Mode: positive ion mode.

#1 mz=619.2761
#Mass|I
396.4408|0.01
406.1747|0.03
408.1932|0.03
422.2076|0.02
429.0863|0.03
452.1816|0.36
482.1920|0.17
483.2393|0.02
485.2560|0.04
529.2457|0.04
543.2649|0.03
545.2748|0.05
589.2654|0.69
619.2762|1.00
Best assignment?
C33H39N4O8+; most likely C33H38N4O8 as [M+H]+. No structure assigned. RT = 4.5 min.
Peak formulas, by exact mass: 619.2762 C33H39N4O8+ precursor; 589.2654 C32H37N4O7+ (CH2O lost); 529.2457 C30H33N4O5+ (C3H6O3 lost); 485.2560 C29H33N4O3+ (C4H6O5 lost); 482.1920 C25H28N3O7+ (C8H11NO lost); 452.1816 C24H26N3O6+ (C9H13NO2 lost); 408.1932 C23H26N3O4+

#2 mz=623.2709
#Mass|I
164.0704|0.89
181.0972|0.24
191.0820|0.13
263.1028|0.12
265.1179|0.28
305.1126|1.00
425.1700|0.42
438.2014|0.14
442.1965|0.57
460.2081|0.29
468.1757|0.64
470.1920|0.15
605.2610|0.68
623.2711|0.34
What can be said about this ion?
C32H39N4O9+; most likely C32H38N4O9 as [M+H]+. No structure assigned. RT = 4.5 min.
Peak formulas, by exact mass: 623.2711 C32H39N4O9+ precursor; 605.2610 C32H37N4O8+ (H2O lost); 470.1920 C24H28N3O7+ (C8H11NO2 lost); 460.2081 C23H30N3O7+ (C9H9NO2 lost); 442.1965 C20H30N2O9+•; 438.2014 C21H30N2O8+•; 265.1179 C13H17N2O4+; 263.1028 C13H15N2O4+; 191.0820 C10H11N2O2+; 181.0972 C9H13N2O2+; 164.0704 C9H10NO2+

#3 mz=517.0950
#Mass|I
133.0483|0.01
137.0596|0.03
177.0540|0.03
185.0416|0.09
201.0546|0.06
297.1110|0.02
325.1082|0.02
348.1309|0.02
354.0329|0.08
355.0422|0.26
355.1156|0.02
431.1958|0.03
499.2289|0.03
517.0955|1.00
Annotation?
Tentatively Laricitrin 3-O-glucoside, COc1cc(-c2oc3cc(O)cc(O)c3c(=O)c2OC2OC(CO)C(O)C(O)C2O)cc(O)c1O or a related isomer (C22H22O13, [M+Na]+). RT = 4.6 min.
Structure candidates for C22H22O13 [M+Na]+, most likely first: Laricitrin 3-O-glucoside, COc1cc(-c2oc3cc(O)cc(O)c3c(=O)c2OC2OC(CO)C(O)C(O)C2O)cc(O)c1O 0.10; COc1c(O)cc2oc(-c3ccc(O)c(O)c3)c(OC3OC(CO)C(O)C(O)C3O)c(=O)c2c1O 0.03; none of these 0.87
Peak formulas, by exact mass: 517.0955 C22H22NaO13+ precursor; 355.1156 C18H20NaO6+ (C4H2O7 lost); 355.0422 C16H12NaO8+ (C6H10O5 lost); 325.1082 C19H17O5+ (C3H5NaO8 lost); 297.1110 C16H18NaO4+; 201.0546 C12H9O3+; 185.0416 C6H10NaO5+; 177.0540 C10H9O3+; 137.0596 C8H9O2+

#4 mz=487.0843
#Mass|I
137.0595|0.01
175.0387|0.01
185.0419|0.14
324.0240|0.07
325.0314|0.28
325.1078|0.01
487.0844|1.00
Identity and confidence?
Tentatively Hyperoside, O=c1c(OC2OC(CO)C(O)C(O)C2O)c(-c2ccc(O)c(O)c2)oc2cc(O)cc(O)c12 or a related isomer (C21H20O12, [M+Na]+). RT = 4.6 min.
Structure candidates for C21H20O12 [M+Na]+, most likely first: Hyperoside, O=c1c(OC2OC(CO)C(O)C(O)C2O)c(-c2ccc(O)c(O)c2)oc2cc(O)cc(O)c12 0.65; Isoquercitroside, O=c1c(OC2OC(C(O)CO)C(O)C2O)c(-c2ccc(O)c(O)c2)oc2cc(O)cc(O)c12 0.08; none of these 0.27
Peak formulas, by exact mass: 487.0844 C21H20NaO12+ precursor; 325.1078 C19H17O5+ (C2H3NaO7 lost); 325.0314 C15H10NaO7+ (C6H10O5 lost); 324.0240 C15H9NaO7+•; 185.0419 C6H10NaO5+

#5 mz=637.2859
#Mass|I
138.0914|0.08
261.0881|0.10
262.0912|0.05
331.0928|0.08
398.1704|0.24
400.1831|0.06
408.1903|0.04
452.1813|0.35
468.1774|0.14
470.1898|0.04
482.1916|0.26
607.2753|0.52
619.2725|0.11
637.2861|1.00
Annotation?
Tentative composition C33H41N4O9+. Another ion of the same compound would help confirm this. RT = 4.6 min.
Peak formulas, by exact mass: 637.2861 C33H41N4O9+ precursor; 482.1916 C25H28N3O7+ (C8H13NO2 lost); 468.1774 C24H26N3O7+ (C9H15NO2 lost); 452.1813 C24H26N3O6+ (C9H15NO3 lost); 400.1831 C30H24O+•; 398.1704 C21H24N3O5+; 331.0928 C16H15N2O6+; 261.0881 C13H13N2O4+; 138.0914 C8H12NO+

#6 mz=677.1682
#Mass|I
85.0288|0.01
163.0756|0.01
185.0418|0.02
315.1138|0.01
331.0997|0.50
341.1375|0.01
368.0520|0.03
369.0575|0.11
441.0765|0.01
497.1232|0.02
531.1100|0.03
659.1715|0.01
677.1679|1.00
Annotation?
Tentatively Monoxerutin, CC1OC(OCC2OC(Oc3c(-c4ccc(O)c(O)c4)oc4cc(OCCO)cc(O)c4c3=O)C(O)C(O)C2O)C(O)C(O)C1O or a related isomer (C29H34O17, [M+Na]+). Class: Flavonoids. RT = 4.7 min.
Structure candidates for C29H34O17 [M+Na]+, most likely first: Monoxerutin, CC1OC(OCC2OC(Oc3c(-c4ccc(O)c(O)c4)oc4cc(OCCO)cc(O)c4c3=O)C(O)C(O)C2O)C(O)C(O)C1O 0.37; CC1OC(OCC2OC(Oc3c(-c4ccc(OCCO)c(O)c4)oc4cc(O)cc(O)c4c3=O)C(O)C(O)C2O)C(O)C(O)C1O 0.10; CC1OC(OCC2OC(Oc3c(-c4ccc(O)c(OCCO)c4)oc4cc(O)cc(O)c4c3=O)C(O)C(O)C2O)C(O)C(O)C1O 0.08; COc1cc(-c2oc3cc(O)cc(O)c3c(=O)c2OC2OC(COC3OC(C)C(O)C(O)C3O)C(O)C(O)C2O)cc(OC)c1O 0.07; none of these 0.38
Peak formulas, by exact mass: 677.1679 C29H34NaO17+ precursor; 369.0575 C17H14NaO8+; 331.0997 C12H20NaO9+

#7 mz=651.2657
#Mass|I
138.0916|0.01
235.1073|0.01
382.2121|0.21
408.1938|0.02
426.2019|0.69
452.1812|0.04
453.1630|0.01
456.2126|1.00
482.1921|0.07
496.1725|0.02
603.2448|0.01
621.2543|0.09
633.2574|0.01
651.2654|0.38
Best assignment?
Tentative composition C33H39N4O10+. This scan alone may not settle the call. RT = 4.7 min.
Peak formulas, by exact mass: 651.2654 C33H39N4O10+ precursor; 482.1921 C25H28N3O7+ (C8H11NO3 lost); 456.2126 C24H30N3O6+ (C9H9NO4 lost); 452.1812 C24H26N3O6+ (C9H13NO4 lost); 426.2019 C23H28N3O5+; 382.2121 C22H28N3O3+

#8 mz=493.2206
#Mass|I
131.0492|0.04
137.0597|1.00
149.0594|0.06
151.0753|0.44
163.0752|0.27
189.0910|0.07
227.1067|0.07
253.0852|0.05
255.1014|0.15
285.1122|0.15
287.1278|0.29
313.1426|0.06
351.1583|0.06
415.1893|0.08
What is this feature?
Tentative composition C29H33O7+. RT = 4.7 min.
Peak formulas, by exact mass: 287.1278 C17H19O4+; 285.1122 C17H17O4+; 255.1014 C16H15O3+; 227.1067 C15H15O2+; 189.0910 C12H13O2+; 163.0752 C10H11O2+; 151.0753 C9H11O2+; 149.0594 C9H9O2+; 137.0597 C8H9O2+; 131.0492 C9H7O+

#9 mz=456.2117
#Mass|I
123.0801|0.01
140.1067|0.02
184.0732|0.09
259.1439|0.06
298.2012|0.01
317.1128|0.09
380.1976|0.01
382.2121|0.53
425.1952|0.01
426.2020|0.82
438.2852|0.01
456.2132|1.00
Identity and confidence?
Tentative composition C24H30N3O6+. This scan alone may not settle the call. RT = 4.8 min.
Peak formulas, by exact mass: 456.2132 C24H30N3O6+ precursor; 426.2020 C23H28N3O5+ (CH2O lost); 382.2121 C22H28N3O3+ (C2H2O3 lost); 317.1128 C16H17N2O5+ (C8H13NO lost); 259.1439 C15H19N2O2+ (C9H11NO4 lost); 184.0732 C9H12O4+•

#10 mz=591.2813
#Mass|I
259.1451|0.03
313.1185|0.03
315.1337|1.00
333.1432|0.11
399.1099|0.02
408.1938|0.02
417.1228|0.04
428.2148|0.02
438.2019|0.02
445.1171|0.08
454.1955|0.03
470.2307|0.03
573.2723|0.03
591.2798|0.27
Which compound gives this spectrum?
C32H39N4O7+; most likely C32H38N4O7 as [M+H]+. No structure assigned. This scan alone may not settle the call. RT = 4.8 min.
Peak formulas, by exact mass: 591.2798 C32H39N4O7+ precursor; 315.1337 C17H19N2O4+

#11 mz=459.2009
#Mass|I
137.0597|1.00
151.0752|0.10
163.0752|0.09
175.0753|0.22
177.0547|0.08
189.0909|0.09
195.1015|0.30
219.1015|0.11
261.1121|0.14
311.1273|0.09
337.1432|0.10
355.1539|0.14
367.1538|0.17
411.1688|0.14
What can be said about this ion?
Tentative composition C25H31O8+. RT = 4.8 min.
Peak formulas, by exact mass: 367.1538 C22H23O5+ (C3H8O3 lost); 355.1539 C21H23O5+ (C4H8O3 lost); 337.1432 C21H21O4+ (C4H10O4 lost); 311.1273 C19H19O4+ (C6H12O4 lost); 261.1121 C15H17O4+ (C10H14O4 lost); 219.1015 C13H15O3+; 195.1015 C11H15O3+; 189.0909 C12H13O2+; 177.0547 C10H9O3+; 175.0753 C11H11O2+; 163.0752 C10H11O2+; 151.0752 C9H11O2+; 137.0597 C8H9O2+

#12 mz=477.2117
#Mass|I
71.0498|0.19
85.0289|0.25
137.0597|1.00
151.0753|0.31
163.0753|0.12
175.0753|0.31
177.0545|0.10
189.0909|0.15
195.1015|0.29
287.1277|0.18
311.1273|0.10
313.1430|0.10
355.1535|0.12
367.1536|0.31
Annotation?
C25H33O9+; most likely C25H32O9 as [M+H]+. No structure assigned. RT = 4.8 min.
Peak formulas, by exact mass: 367.1536 C22H23O5+ (C3H10O4 lost); 355.1535 C21H23O5+ (C4H10O4 lost); 313.1430 C19H21O4+ (C6H12O5 lost); 311.1273 C19H19O4+ (C6H14O5 lost); 287.1277 C17H19O4+ (C8H14O5 lost); 195.1015 C11H15O3+; 189.0909 C12H13O2+; 177.0545 C10H9O3+; 175.0753 C11H11O2+; 163.0753 C10H11O2+; 151.0753 C9H11O2+; 137.0597 C8H9O2+; 85.0289 C4H5O2+; 71.0498 C4H7O+

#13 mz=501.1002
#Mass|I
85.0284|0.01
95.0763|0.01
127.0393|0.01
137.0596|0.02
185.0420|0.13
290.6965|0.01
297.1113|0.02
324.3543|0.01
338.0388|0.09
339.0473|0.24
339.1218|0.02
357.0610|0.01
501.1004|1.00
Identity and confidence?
Tentatively Isorhamnetin-3-O-glucoside, COc1cc(-c2oc3cc(O)cc(O)c3c(=O)c2OC2OC(CO)C(O)C(O)C2O)ccc1O or a related isomer (C22H22O12, [M+Na]+). RT = 4.8 min.
Structure candidates for C22H22O12 [M+Na]+, most likely first: Isorhamnetin-3-O-glucoside, COc1cc(-c2oc3cc(O)cc(O)c3c(=O)c2OC2OC(CO)C(O)C(O)C2O)ccc1O 0.64; Rhamnetin 3-galactoside, COc1cc(O)c2c(=O)c(OC3OC(CO)C(O)C(O)C3O)c(-c3ccc(O)c(O)c3)oc2c1 0.20; none of these 0.16
Peak formulas, by exact mass: 501.1004 C22H22NaO12+ precursor; 339.0473 C16H12NaO7+ (C6H10O5 lost); 185.0420 C6H10NaO5+; 137.0596 C8H9O2+

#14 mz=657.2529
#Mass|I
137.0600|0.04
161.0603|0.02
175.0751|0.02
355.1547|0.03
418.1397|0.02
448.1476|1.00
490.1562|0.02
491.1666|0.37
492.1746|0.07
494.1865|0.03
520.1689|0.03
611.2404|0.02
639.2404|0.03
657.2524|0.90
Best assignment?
Tentative composition C32H42NaO13+. This scan alone may not settle the call. RT = 4.8 min

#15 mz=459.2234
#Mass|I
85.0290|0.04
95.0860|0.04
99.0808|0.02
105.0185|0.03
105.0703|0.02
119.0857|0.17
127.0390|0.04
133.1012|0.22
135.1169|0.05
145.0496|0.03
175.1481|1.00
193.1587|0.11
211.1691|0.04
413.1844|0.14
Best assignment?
C22H35O10+; most likely C22H34O10 as [M+H]+. No structure assigned. RT = 4.9 min.
Peak formulas, by exact mass: 193.1587 C13H21O+; 175.1481 C13H19+; 135.1169 C10H15+; 133.1012 C10H13+; 127.0390 C6H7O3+; 119.0857 C9H11+; 85.0290 C4H5O2+

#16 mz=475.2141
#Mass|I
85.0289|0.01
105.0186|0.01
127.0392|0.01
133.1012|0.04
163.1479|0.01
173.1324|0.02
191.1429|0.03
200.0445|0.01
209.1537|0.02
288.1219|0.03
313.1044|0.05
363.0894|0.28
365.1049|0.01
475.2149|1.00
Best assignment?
Tentative composition C20H36NaO11+. RT = 4.9 min.
Structure candidates for C20H36O11 [M+Na]+, most likely first: C=CC(CCCCC)OC1OC(COC2OC(CO)C(O)C(O)C2O)C(O)C(O)C1O 0.21; none of these 0.79
Peak formulas, by exact mass: 475.2149 C20H36NaO11+ precursor; 363.0894 C12H20NaO11+ (C8H16 lost); 209.1537 C13H21O2+; 191.1429 C13H19O+; 173.1324 C13H17+; 133.1012 C10H13+; 85.0289 C4H5O2+

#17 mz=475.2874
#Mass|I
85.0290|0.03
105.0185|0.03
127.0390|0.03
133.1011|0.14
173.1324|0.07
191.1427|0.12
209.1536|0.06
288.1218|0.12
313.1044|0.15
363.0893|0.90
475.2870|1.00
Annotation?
By mass alone: 173.1324 C13H17+, 133.1011 C10H13+. No formula scored well. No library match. RT = 4.9 min

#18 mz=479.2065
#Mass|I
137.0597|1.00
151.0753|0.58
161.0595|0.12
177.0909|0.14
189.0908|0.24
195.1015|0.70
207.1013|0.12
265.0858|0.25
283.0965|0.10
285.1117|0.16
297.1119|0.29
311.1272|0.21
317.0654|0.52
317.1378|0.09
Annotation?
Tentative composition C28H31O7+. RT = 4.9 min.
Peak formulas, by exact mass: 317.1378 C18H21O5+ (C10H10O2 lost); 317.0654 C16H13O7+ (C12H18 lost); 297.1119 C18H17O4+ (C10H14O3 lost); 285.1117 C17H17O4+ (C11H14O3 lost); 283.0965 C17H15O4+ (C11H16O3 lost); 265.0858 C17H13O3+; 207.1013 C12H15O3+; 195.1015 C11H15O3+; 189.0908 C12H13O2+; 177.0909 C11H13O2+; 161.0595 C10H9O2+; 151.0753 C9H11O2+; 137.0597 C8H9O2+

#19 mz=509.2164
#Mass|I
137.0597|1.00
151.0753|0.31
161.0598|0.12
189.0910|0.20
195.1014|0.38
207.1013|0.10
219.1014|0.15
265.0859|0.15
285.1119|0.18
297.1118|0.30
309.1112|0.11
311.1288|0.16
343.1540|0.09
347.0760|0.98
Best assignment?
C29H33O8+; most likely C29H32O8 as [M+H]+. No structure assigned. RT = 4.9 min.
Peak formulas, by exact mass: 347.0760 C17H15O8+ (C12H18 lost); 343.1540 C20H23O5+ (C9H10O3 lost); 311.1288 C19H19O4+ (C10H14O4 lost); 297.1118 C18H17O4+; 285.1119 C17H17O4+; 265.0859 C17H13O3+; 219.1014 C13H15O3+; 207.1013 C12H15O3+; 195.1014 C11H15O3+; 189.0910 C12H13O2+; 161.0598 C10H9O2+; 151.0753 C9H11O2+; 137.0597 C8H9O2+

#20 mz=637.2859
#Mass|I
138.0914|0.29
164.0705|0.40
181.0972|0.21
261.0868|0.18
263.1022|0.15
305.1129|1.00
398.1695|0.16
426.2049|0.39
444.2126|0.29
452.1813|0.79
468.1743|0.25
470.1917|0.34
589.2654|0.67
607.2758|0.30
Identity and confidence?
Precursor loses CH2O to 607.2758. By mass alone: 138.0914 C8H12NO+. No formula scored well. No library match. RT = 5.0 min

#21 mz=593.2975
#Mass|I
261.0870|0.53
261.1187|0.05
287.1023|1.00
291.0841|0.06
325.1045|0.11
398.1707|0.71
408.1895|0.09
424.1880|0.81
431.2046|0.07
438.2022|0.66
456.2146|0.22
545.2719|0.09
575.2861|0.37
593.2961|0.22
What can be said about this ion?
Tentative composition C32H41N4O7+. RT = 5.0 min.
Peak formulas, by exact mass: 593.2961 C32H41N4O7+ precursor; 575.2861 C32H39N4O6+ (H2O lost); 438.2022 C24H28N3O5+ (C8H13NO2 lost); 424.1880 C23H26N3O5+ (C9H15NO2 lost); 398.1707 C21H24N3O5+ (C11H17NO2 lost); 287.1023 C15H15N2O4+; 261.0870 C13H13N2O4+

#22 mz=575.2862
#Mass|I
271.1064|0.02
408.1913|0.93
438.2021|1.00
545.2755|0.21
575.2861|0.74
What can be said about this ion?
Tentative composition C32H39N4O6+. RT = 5.0 min.
Peak formulas, by exact mass: 575.2861 C32H39N4O6+ precursor; 545.2755 C31H37N4O5+ (CH2O lost); 438.2021 C24H28N3O5+ (C8H11NO lost); 408.1913 C23H26N3O4+ (C9H13NO2 lost)

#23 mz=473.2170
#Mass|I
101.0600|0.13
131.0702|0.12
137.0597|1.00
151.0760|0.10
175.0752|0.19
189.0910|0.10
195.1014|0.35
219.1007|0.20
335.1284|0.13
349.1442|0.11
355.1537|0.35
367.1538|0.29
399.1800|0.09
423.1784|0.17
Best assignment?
Tentative composition C26H33O8+. RT = 5.1 min.
Peak formulas, by exact mass: 399.1800 C23H27O6+ (C3H6O2 lost); 367.1538 C22H23O5+ (C4H10O3 lost); 355.1537 C21H23O5+ (C5H10O3 lost); 195.1014 C11H15O3+; 189.0910 C12H13O2+; 175.0752 C11H11O2+; 151.0760 C9H11O2+; 137.0597 C8H9O2+; 131.0702 C6H11O3+; 101.0600 C5H9O2+

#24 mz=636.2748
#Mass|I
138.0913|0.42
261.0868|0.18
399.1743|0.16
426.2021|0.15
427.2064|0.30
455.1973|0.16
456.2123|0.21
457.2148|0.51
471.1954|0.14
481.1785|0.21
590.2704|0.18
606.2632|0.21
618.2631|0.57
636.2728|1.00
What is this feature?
C33H39N4O9+; most likely C33H38N4O9 as [M+H]+. No structure assigned. What was isolated is the M+1 isotope of that ion. RT = 5.1 min

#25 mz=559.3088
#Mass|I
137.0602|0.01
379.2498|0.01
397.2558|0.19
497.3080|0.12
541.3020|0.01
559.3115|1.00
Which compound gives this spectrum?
Composition C26H48NaO11+; not identified further. This scan alone may not settle the call. RT = 5.1 min.
Structure candidates for C26H48O11 [M+Na]+, most likely first: glas#24, CC(CCCCCCCCCCCC(=O)OC1OC(CO)C(O)C(O)C1O)OC1OC(C)C(O)CC1O 0.22; COC1CC(CC(CO)C(CO)CC2CCC(OC3OC(CO)C(O)C(O)C3O)C(OC)C2)CCC1O 0.03; none of these 0.75
Peak formulas, by exact mass: 559.3115 C26H48NaO11+ precursor; 497.3080 C25H46NaO8+ (CH2O3 lost); 397.2558 C20H38NaO6+ (C6H10O5 lost); 137.0602 C8H9O2+

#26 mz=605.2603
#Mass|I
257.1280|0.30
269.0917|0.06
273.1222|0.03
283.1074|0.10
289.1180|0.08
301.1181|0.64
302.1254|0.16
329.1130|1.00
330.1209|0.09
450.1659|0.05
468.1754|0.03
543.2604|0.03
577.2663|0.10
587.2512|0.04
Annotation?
C32H37N4O8+; most likely C32H36N4O8 as [M+H]+. No structure assigned. This scan alone may not settle the call. RT = 5.1 min.
Peak formulas, by exact mass: 577.2663 C31H37N4O7+ (CO lost); 450.1659 C24H24N3O6+ (C8H13NO2 lost); 329.1130 C17H17N2O5+; 301.1181 C16H17N2O4+; 289.1180 C15H17N2O4+; 283.1074 C16H15N2O3+; 269.0917 C15H13N2O3+; 257.1280 C15H17N2O2+

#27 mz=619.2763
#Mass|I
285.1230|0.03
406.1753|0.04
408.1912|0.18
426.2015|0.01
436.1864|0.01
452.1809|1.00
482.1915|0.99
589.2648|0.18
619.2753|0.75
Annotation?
C33H39N4O8+; most likely C33H38N4O8 as [M+H]+. No structure assigned. RT = 5.2 min.
Peak formulas, by exact mass: 619.2753 C33H39N4O8+ precursor; 589.2648 C32H37N4O7+ (CH2O lost); 482.1915 C25H28N3O7+ (C8H11NO lost); 408.1912 C23H26N3O4+

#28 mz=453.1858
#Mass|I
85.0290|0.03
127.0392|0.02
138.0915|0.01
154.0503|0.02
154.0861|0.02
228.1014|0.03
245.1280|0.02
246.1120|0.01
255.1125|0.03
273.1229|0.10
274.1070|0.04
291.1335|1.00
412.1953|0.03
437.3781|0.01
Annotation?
Tentative composition C21H29N2O9+. RT = 5.2 min.
Peak formulas, by exact mass: 291.1335 C15H19N2O4+ (C6H10O5 lost); 273.1229 C15H17N2O3+ (C6H12O6 lost)

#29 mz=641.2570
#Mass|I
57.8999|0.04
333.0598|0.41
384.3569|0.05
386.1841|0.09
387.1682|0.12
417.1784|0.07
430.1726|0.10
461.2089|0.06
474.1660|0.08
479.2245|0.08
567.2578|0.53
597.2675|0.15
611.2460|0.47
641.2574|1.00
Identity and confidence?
Tentative composition C33H38N4NaO8+. Another ion of the same compound would help confirm this. RT = 5.2 min.
Peak formulas, by exact mass: 641.2574 C33H38N4NaO8+ precursor; 597.2675 C32H38N4NaO6+ (CO2 lost); 567.2578 C31H36N4NaO5+ (C2H2O3 lost); 474.1660 C26H24N3O6+ (C7H14NNaO2 lost); 430.1726 C20H27N2NaO7+•; 387.1682 C22H24N2NaO3+; 386.1841 C22H25N3NaO2+; 333.0598 C15H10N4NaO4+

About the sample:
Species: Ginkgo biloba
Mass spectrometer: Orbitrap Fusion
Material: leaf
Setting: botanical garden, adult live plants
Dataset: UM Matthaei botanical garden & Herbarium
